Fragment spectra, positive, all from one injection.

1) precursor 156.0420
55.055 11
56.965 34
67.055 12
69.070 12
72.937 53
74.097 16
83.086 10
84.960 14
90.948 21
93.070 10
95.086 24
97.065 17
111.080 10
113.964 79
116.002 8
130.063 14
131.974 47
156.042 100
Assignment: Ion formula probably C8H7NNaO+. Another ion of the same compound would help confirm this. Much of the strong signal is not assigned to this ion. RT 96 s.

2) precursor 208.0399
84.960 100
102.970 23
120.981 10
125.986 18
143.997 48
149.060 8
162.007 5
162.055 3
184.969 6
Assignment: Probably not a sample metabolite as such: calcium adduct ion, CaC7H10N3O2+. RT 97 s.

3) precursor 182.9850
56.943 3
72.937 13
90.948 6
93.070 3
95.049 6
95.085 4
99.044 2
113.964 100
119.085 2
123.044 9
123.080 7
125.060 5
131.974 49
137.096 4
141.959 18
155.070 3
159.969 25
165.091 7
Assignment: Probably not a sample metabolite as such: iron adduct ion, FeC5H7N2O2+. This scan alone may not settle the call. RT 97 s.

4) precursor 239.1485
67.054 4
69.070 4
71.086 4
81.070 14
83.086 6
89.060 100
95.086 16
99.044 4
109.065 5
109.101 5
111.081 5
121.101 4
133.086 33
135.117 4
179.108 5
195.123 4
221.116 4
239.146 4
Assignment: Fragments: 133.086 C6H13O3+, 89.060 C4H9O2+. [M+H]+ of C10H22O6, probably pentaethylene glycol, OCCOCCOCCOCCOCCO. RT 99 s.
Ranked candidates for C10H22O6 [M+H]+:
  85% pentaethylene glycol, OCCOCCOCCOCCOCCO
  15% something else

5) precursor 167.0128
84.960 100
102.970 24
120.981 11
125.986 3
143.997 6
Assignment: Probably not a sample metabolite as such: calcium adduct ion, CaC5H7N2O2+. RT 100 s.

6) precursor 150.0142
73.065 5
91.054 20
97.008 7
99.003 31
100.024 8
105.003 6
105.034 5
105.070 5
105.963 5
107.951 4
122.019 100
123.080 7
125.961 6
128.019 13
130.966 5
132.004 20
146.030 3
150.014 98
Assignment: Mass differences fit H2O to 132.004, CO to 122.019. RT 100 s.

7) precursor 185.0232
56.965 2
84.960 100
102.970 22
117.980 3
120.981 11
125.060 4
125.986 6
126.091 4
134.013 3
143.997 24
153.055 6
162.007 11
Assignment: Probably not a sample metabolite as such: calcium adduct ion, CaC5H9N2O3+. RT 100 s.

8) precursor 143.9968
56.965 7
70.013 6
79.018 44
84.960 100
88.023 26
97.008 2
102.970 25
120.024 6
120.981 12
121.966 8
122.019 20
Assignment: Likely inorganic or metal-containing ion. This scan alone may not settle the call. RT 101 s.

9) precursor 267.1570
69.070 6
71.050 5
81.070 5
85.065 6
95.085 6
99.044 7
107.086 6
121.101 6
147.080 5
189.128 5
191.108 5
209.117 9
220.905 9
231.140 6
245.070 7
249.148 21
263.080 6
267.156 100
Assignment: Low-mass fragments fit 95.085 C7H11+, 81.070 C6H9+, 71.050 C4H7O+, 69.070 C5H9+. RT 102 s.

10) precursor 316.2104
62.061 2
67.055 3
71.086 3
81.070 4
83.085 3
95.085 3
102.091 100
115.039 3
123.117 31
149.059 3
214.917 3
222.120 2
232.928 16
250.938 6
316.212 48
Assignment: Ion C16H30NO5+, likely [M+H]+ of C16H29NO5; structure open. RT 103 s.
Ranked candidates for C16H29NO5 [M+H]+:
  11% COC(=O)CCC(=O)OCCN1C(C)(C)CC(O)CC1(C)C
  3% CC1(C)CC(OC(=O)CCCC(=O)O)CC(C)(C)N1CCO (in silico)
  3% COC(=O)CCC(=O)OC1CC(C)(C)N(CCO)C(C)(C)C1 (in silico)
  83% something else

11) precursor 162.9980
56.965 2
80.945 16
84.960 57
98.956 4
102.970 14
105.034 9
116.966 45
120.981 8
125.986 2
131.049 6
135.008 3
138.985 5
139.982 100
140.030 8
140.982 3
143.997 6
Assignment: Likely inorganic or metal-containing ion. This scan alone may not settle the call. RT 104 s.

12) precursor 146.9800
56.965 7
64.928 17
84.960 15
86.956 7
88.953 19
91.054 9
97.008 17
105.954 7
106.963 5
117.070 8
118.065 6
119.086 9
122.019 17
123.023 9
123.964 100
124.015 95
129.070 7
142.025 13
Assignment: No confident match or formula. RT 104 s.

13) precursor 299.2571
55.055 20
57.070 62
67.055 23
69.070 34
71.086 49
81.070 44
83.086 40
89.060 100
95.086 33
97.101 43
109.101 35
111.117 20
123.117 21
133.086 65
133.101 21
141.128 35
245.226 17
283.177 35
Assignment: Mass differences fit 3 H2O to 245.226. Fragment formulas: 81.070 C6H9+, 71.086 C5H11+, 57.070 C4H9+. Ion C18H35O3+, likely [M+H]+ of C18H34O3; structure open. RT 105 s.
Ranked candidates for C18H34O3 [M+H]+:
  6% FA 18:1+1O, CCCCCCCCC1OC1CCCCCCCC(=O)O
  4% 10-Oxooctadecanoic acid, CCCCCCCCC(=O)CCCCCCCCC(=O)O
  90% something else

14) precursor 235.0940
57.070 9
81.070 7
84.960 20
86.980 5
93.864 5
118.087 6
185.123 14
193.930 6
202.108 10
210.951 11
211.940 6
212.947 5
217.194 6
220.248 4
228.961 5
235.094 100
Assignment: Ion formula probably C11H16NaO4+. This scan alone may not settle the call. RT 106 s.

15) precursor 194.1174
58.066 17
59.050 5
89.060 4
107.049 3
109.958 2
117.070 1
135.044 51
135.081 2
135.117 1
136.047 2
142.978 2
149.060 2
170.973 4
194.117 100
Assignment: Mass differences fit C3H9N to 135.044. Tentatively (4-carboxyphenyl)methyl-trimethylazanium, C[N+](C)(C)Cc1ccc(C(=O)O)cc1 (C11H16NO2, [M]+). RT 106 s.
Ranked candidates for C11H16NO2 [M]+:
  54% (4-carboxyphenyl)methyl-trimethylazanium, C[N+](C)(C)Cc1ccc(C(=O)O)cc1
  6% (3-carboxyphenyl)methyl-trimethylazanium, C[N+](C)(C)Cc1cccc(C(=O)O)c1
  40% something else

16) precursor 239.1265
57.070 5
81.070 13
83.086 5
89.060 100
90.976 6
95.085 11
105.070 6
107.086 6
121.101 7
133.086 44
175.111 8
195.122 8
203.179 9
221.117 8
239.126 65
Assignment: Ion C13H19O4+, likely [M+H]+ of C13H18O4; structure open. This scan alone may not settle the call. RT 107 s.

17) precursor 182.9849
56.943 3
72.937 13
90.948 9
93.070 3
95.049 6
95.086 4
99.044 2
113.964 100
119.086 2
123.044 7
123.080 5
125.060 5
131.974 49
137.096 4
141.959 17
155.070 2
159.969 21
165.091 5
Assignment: Probably not a sample metabolite as such: iron adduct ion, FeC5H7N2O2+. This scan alone may not settle the call. RT 108 s.

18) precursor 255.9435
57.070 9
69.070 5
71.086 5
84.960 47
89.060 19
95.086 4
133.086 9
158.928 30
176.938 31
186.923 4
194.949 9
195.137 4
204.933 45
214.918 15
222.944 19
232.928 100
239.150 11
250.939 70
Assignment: Likely inorganic or metal-containing ion. RT 110 s.

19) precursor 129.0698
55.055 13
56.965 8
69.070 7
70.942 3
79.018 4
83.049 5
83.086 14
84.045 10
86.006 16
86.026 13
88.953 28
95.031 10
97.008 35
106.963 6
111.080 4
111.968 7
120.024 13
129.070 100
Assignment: Ion formula probably C10H9+. Much of the strong signal is not assigned to this ion. RT 110 s.

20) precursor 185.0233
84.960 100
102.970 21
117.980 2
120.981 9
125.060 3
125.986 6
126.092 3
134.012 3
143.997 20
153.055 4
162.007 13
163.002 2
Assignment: Probably not a sample metabolite as such: calcium adduct ion, CaC5H9N2O3+. RT 111 s.

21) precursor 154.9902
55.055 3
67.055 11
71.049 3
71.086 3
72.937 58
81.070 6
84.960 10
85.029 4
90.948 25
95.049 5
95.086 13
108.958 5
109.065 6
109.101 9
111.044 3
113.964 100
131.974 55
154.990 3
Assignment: Likely inorganic or metal-containing ion. RT 111 s.

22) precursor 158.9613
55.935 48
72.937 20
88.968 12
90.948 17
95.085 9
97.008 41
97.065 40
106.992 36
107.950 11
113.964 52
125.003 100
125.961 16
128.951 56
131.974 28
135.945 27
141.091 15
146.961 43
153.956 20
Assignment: Probably not a sample metabolite as such: iron adduct ion, FeC3H5NO3+. RT 113 s.

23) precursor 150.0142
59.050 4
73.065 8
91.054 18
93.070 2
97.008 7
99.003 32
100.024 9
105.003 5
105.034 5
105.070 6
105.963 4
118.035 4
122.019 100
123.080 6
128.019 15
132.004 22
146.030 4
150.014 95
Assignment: Mass differences fit H2O to 132.004, CO to 122.019. RT 113 s.

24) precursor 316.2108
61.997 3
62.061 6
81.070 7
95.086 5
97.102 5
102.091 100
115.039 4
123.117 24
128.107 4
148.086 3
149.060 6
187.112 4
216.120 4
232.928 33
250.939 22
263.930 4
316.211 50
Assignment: Ion formula probably C16H30NO5+. RT 113 s.

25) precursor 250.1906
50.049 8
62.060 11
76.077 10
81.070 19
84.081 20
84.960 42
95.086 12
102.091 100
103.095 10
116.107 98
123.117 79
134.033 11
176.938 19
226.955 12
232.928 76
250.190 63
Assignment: Low-mass fragments fit 123.117 C9H15+, 95.086 C7H11+, 84.081 C5H10N+, 81.070 C6H9+, 76.077 C3H10NO+, 62.060 C2H8NO+. Tentative formulas, best first: C14H24N3O+ 0.33. RT 113 s.

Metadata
MS platform: Q Exactive
Run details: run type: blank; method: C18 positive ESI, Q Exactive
Study: Amerindians UrbanizationGradient
Accession: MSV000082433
